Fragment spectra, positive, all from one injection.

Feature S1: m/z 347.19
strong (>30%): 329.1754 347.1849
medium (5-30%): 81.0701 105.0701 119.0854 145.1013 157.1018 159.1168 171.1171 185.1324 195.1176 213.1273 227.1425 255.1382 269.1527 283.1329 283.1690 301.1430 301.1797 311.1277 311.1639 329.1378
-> Low-mass fragments fit 171.1171 C13H15+, 157.1018 C12H13+, 119.0854 C9H11+. RT 6.2 min.

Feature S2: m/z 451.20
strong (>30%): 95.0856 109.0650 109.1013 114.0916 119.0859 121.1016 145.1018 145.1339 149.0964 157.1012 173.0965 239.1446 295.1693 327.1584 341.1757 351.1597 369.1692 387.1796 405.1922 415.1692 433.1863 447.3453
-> Low-mass fragments fit 145.1339 C7H17N2O+, 119.0859 C9H11+, 114.0916 C6H12NO+. RT 6.2 min.

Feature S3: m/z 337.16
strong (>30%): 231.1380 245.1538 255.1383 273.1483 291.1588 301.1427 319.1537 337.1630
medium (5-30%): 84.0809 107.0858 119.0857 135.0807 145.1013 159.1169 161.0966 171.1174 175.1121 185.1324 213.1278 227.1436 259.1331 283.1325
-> Likely calcium adduct ion: CaC13H31NO4S+. Confidence 0.57. RT 6.2 min.

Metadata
Source given for the study: environmental samples
Acquired on: Q Exactive
Sample: method: C18 reverse phase, positive ESI, Q Exactive; extract: PPL solid-phase extraction, methanol elution; latitude and longitude as deposited: 34.85 N, 121.48 W; material: seawater dissolved organic matter
Data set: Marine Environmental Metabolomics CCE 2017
